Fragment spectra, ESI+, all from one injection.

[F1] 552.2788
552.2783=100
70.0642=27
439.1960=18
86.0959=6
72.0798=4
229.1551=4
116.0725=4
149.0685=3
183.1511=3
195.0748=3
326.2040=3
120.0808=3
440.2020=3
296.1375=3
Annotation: Tentatively CCC(C)C(NC(=O)C1CCCN1C(=O)C(Cc1ccccc1)NC(=O)C1CCCN1C(=O)CN)C(=O)O or a related isomer (C27H39N5O6, [M+Na]+). Confidence 0.51. Retention time: 9.3 min.
Candidates for C27H39N5O6 [M+Na]+, with the chance of each: 0.09 CCC(C)C(NC(=O)C1CCCN1C(=O)C(Cc1ccccc1)NC(=O)C1CCCN1C(=O)CN)C(=O)O; 0.04 CC(C)CC(NC(=O)C1CCCN1C(=O)C(Cc1ccccc1)NC(=O)C1CCCN1C(=O)CN)C(=O)O; 0.87 not listed
Annotated peaks: 70.0642: C4H8N+; 86.0959: C5H12N+; 120.0808: C8H10N+; 149.0685: C6H10N2NaO+; 195.0748: C7H12N2NaO3+; 229.1551: C11H21N2O3+; 296.1375: C15H19N3NaO2+; 439.1960: C21H28N4NaO5+; 552.2783: precursor

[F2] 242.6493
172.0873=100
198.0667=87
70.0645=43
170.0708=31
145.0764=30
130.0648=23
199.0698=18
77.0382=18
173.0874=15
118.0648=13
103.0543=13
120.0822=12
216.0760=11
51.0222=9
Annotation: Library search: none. No confident formula. Retention time: 9.3 min.

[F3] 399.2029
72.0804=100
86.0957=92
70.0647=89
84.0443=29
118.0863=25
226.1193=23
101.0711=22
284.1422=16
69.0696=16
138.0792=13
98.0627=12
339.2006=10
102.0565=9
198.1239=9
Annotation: Tentative composition C21H27N4O4+. This scan alone may not settle the call. Confidence 0.73. Retention time: 9.3 min.
Annotated peaks: 69.0696: C5H9+; 70.0647: C4H8N+; 72.0804: C4H10N+; 84.0443: C4H6NO+; 86.0957: C5H12N+; 101.0711: C4H9N2O+; 118.0863: C5H12NO2+; 138.0792: C7H10N2O+•; 198.1239: C9H16N3O2+; 226.1193: C10H16N3O3+; 284.1422: C18H20O3+•

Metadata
Source: Pseudomonas aeruginosa
MS platform: timsTOF Pro
Sample: method: reversed-phase C18 LC-MS, ESI positive, timsTOF Pro; medium: LB medium; time: grown to OD600 about 2; material: bacterial cell pellet; strain: isolate CH2690; extract: methanol
Data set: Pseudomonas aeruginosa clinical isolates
Keywords: Pseudomonas aeruginosa
